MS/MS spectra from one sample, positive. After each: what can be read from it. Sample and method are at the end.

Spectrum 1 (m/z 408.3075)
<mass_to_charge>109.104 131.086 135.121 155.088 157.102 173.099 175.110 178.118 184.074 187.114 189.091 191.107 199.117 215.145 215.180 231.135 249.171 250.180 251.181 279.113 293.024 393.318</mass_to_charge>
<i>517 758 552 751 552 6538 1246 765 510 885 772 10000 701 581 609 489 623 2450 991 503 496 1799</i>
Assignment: Small ions: 157.102 C12H13+, 131.086 C10H11+. Eluted at 464 s.

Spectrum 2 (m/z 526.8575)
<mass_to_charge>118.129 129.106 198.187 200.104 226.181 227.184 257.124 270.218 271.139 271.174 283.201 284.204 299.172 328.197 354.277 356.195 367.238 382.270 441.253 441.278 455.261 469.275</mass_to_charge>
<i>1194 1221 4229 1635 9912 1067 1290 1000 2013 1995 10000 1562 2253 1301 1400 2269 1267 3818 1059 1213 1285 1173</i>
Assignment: No annotation. Eluted at 382 s.

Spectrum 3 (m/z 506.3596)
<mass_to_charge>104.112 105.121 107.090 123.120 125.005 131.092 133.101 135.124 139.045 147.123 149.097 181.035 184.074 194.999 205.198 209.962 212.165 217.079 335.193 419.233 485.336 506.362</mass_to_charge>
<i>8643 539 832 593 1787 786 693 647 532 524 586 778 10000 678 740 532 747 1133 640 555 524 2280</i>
<assignment>"" "" "" "" "" "" "" "" "" "" "C10H13O+" "" "C5H15NO4P+" "" "" "" "C12H22NO2+" "" "" "" "" "C26H53NO6P+ (precursor)"</assignment>
Assignment: Tentatively the lipid LPC O-18:2 (C26H52NO6P, [M+H]+). Estimated probability 0.58. Eluted at 356 s.

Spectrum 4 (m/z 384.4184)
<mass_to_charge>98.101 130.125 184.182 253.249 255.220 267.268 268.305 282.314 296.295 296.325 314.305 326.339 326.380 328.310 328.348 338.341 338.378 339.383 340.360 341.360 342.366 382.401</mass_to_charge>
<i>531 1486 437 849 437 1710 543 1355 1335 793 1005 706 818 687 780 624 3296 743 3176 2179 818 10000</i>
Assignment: Tentative composition C25H54NO+. This scan alone may not settle the call. Eluted at 550 s.

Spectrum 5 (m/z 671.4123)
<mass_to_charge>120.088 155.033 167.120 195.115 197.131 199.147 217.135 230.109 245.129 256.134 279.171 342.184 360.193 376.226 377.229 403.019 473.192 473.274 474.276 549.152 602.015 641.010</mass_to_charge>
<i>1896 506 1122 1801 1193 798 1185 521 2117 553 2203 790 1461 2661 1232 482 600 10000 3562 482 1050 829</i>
<assignment>"" "" "C9H15N2O+" "C10H15N2O2+" "" "" "C13H17N2O+" "" "C14H17N2O2+" "C16H18NO2+" "" "C19H24N3O3+" "C19H26N3O4+" "C20H30N3O4+" "" "" "" "C20H37N6O7+" "" "" "" ""</assignment>
Assignment: [M+H]+ of C35H54N6O7; a weak lead is CC(C)CC(NC(=O)C(Cc1ccccc1)NC(=O)C1CCCN1C(=O)C1CCCN1C(=O)C(NC(=O)C(N)C(C)C)C(C)C)C(=O)O or something close to it. Class: Polypeptides. Estimated probability 0.54. Eluted at 229 s.
Ranked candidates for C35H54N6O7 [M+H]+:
CC(C)CC(NC(=O)C(Cc1ccccc1)NC(=O)C1CCCN1C(=O)C1CCCN1C(=O)C(NC(=O)C(N)C(C)C)C(C)C)C(=O)O (0.54)
CCC(C)C(NC(=O)C(Cc1ccccc1)NC(=O)C1CCCN1C(=O)C1CCCN1C(=O)C(NC(=O)C(N)C(C)C)C(C)C)C(=O)O (in silico) (0.05)
not listed (0.41)

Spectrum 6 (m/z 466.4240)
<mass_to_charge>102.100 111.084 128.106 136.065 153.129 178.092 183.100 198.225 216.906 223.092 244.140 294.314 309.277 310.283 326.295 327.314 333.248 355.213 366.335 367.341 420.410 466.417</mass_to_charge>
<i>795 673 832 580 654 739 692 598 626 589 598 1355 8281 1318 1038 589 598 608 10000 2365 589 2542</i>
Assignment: Ion formula C29H56NO3+; adduct and structure open. This scan alone may not settle the call. Eluted at 412 s.

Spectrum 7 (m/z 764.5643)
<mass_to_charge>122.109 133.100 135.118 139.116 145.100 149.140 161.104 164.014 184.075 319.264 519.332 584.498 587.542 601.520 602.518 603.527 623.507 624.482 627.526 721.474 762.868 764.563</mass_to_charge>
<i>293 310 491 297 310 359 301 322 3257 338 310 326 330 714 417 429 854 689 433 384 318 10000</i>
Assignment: Losses from the precursor: C6H10O5 to 602.518. Small ions: 149.140 C5H17N4O+, 135.118 C10H15+. Eluted at 553 s.

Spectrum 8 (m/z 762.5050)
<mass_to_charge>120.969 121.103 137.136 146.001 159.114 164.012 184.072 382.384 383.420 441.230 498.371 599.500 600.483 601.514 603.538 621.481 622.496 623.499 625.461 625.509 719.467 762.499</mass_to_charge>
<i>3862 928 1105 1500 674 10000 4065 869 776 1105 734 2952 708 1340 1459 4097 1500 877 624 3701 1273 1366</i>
<assignment>"C2H2O4P+" "" "" "C4H5NO3P+" "" "" "" "" "" "" "" "" "" "" "" "" "" "" "" "" "C39H69NaO8P+ (loss of C2H5N)" ""</assignment>
Assignment: Tentative composition C41H74NNaO8P+. Class: Glycerophospholipids. Estimated probability 0.64. Eluted at 598 s.

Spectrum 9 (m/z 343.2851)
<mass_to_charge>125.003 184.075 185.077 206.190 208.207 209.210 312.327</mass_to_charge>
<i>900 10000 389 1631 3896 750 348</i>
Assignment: Candidate ion formulas, none certain: C21H35N4+, score 0.12. Eluted at 475 s.

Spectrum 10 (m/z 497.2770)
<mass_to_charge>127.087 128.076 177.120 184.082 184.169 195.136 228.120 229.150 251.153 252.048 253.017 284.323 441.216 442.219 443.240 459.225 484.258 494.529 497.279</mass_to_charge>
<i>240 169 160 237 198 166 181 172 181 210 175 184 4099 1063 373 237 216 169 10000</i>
<assignment>"C6H11N2O+" "" "" "" "" "C7H19N2O4+" "" "" "" "" "" "" "C20H33N4O5S+ (loss of C4H8)" "" "" "" "" "" "C24H41N4O5S+ (precursor)"</assignment>
Assignment: Tentative composition C24H41N4O5S+. This scan alone may not settle the call. Estimated probability 0.67. Eluted at 420 s.
Ranked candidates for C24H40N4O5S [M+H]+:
Cc1c(C)c(S(=O)(=O)NC(N)=NCCCC(N)C(=O)OC(C)(C)C)c(C)c2c1OC(C)(C)CC2 (0.24)
Cc1c(C)c(S(=O)(=O)NC(N)=NCCCCNC(=O)OC(C)(C)C)c(C)c2c1OC(C)(C)CC2 (0.15)
not listed (0.61)

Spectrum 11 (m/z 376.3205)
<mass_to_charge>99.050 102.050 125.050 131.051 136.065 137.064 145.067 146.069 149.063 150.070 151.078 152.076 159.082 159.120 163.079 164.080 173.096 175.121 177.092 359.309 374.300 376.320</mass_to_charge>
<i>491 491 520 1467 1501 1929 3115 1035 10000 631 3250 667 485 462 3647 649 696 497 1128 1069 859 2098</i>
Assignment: Ion formula C24H42NO2+; adduct and structure open. This scan alone may not settle the call. Some main peaks are unassigned, so the spectrum may be mixed. Eluted at 366 s.

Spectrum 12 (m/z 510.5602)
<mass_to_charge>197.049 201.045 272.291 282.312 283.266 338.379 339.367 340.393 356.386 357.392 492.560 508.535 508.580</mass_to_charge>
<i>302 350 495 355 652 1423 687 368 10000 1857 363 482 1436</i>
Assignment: Tentative composition C34H72NO+. This scan alone may not settle the call. Eluted at 649 s.

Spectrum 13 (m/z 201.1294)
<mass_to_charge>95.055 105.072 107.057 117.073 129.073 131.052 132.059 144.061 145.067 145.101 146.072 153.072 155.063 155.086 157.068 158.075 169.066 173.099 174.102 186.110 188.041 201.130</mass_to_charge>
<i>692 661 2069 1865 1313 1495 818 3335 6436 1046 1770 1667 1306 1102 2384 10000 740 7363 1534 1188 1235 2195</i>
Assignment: Losses from the precursor: C2H4 to 173.099, C4H8 to 145.067. Small ions: 155.086 C12H11+. Eluted at 303 s.

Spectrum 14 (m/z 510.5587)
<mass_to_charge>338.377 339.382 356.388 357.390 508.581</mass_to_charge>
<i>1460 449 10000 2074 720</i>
<assignment>"" "" "C23H50NO+" "" ""</assignment>
Assignment: Tentative composition C34H72NO+. This scan alone may not settle the call. Estimated probability 0.71. Eluted at 626 s.

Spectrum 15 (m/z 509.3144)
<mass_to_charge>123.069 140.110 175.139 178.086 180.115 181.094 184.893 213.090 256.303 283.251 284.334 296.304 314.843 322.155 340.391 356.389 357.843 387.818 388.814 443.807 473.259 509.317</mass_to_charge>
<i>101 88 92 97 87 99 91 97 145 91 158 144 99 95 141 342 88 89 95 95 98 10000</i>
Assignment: Ion formula C30H47NaO3P+; adduct and structure open. This ion alone may not settle the call. Eluted at 517 s.

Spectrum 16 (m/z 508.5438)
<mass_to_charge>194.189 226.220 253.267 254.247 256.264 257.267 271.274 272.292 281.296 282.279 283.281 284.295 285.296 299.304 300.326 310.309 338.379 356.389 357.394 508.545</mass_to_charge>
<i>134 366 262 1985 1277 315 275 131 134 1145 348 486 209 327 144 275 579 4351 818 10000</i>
<assignment>"" "" "" "" "C16H34NO+" "" "" "" "" "C18H36NO+" "" "C18H38NO+" "" "" "" "" "C23H48N+" "C23H50NO+" "" "C34H70NO+ (precursor)"</assignment>
Assignment: Tentative composition C34H70NO+. Estimated probability 0.81. Eluted at 580 s.

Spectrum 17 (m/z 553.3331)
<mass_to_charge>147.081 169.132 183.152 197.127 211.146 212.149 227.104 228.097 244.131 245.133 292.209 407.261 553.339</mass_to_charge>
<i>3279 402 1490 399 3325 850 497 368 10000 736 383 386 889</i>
<assignment>"C10H11O+" "" "" "" "C11H19N2O2+" "" "" "" "C10H18N3O4+" "" "" "" "C26H45N6O7+ (precursor)"</assignment>
Assignment: [M+H]+ of C26H44N6O7; a weak lead is CC(C)CC(N)C(=O)N1CCCC1C(=O)NC(C(=O)N1CCCC1C(=O)NC(CCC(N)=O)C(=O)O)C(C)C or something close to it. Estimated probability 0.53. Eluted at 165 s.
Ranked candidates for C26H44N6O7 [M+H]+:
CC(C)CC(N)C(=O)N1CCCC1C(=O)NC(C(=O)N1CCCC1C(=O)NC(CCC(N)=O)C(=O)O)C(C)C (0.53)
CCC(C)C(N)C(=O)N1CCCC1C(=O)NC(C(=O)N1CCCC1C(=O)NC(CCC(N)=O)C(=O)O)C(C)C (in silico) (0.07)
not listed (0.40)

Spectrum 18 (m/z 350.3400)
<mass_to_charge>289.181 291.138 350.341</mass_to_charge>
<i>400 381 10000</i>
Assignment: Tentative composition C21H45NNaO+. This ion alone may not settle the call. Eluted at 599 s.

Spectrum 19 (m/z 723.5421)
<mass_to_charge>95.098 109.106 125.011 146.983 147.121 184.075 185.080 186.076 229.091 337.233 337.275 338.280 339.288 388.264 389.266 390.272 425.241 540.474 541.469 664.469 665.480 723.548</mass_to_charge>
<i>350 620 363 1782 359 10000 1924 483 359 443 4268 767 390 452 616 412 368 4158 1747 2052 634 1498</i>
<assignment>"" "" "" "" "" "C5H15NO4P+" "" "" "" "" "C21H37O3+" "" "" "" "" "" "" "" "" "" "" "C41H76N2O6P+ (precursor)"</assignment>
Assignment: Tentative composition C41H76N2O6P+. Class: Sphingolipids. Estimated probability 0.70. Eluted at 452 s.

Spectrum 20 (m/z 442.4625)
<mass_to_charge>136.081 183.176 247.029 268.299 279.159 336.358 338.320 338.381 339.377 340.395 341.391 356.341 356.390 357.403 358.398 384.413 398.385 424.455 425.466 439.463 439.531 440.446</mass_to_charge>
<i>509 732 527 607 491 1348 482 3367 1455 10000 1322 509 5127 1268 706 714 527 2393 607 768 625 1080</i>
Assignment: Losses from the precursor: H2O to 424.455. Candidate ion formulas, none certain: C28H60NO2+, score 0.90. The first would be C28H59NO2 as [M+H]+. If C28H60NO2+: fragment formulas: 424.455 C28H58NO+, 356.390 C23H50NO+, 340.395 C23H50N+, 338.381 C23H48N+, 183.176 C12H23O+. Eluted at 665 s.

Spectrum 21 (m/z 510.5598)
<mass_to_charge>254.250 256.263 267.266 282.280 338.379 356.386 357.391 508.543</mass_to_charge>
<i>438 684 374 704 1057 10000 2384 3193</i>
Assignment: Tentative composition C34H72NO+. This scan alone may not settle the call. Eluted at 587 s.

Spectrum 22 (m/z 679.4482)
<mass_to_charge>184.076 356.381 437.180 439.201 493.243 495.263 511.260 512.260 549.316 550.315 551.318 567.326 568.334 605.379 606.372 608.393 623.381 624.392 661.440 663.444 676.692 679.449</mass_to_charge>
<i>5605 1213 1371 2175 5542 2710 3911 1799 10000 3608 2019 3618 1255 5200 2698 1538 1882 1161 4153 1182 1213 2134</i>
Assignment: Losses from the precursor: H2O to 661.440. Candidate ion formulas, none certain: C44H59N2O4+, score 0.10. Eluted at 553 s.

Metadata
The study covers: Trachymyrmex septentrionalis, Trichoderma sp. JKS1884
Mass spectrometer: maXis
Material: ants
Treatment: PBS control
Extract: dichloromethane:methanol 2:1
Time: day 4
Study: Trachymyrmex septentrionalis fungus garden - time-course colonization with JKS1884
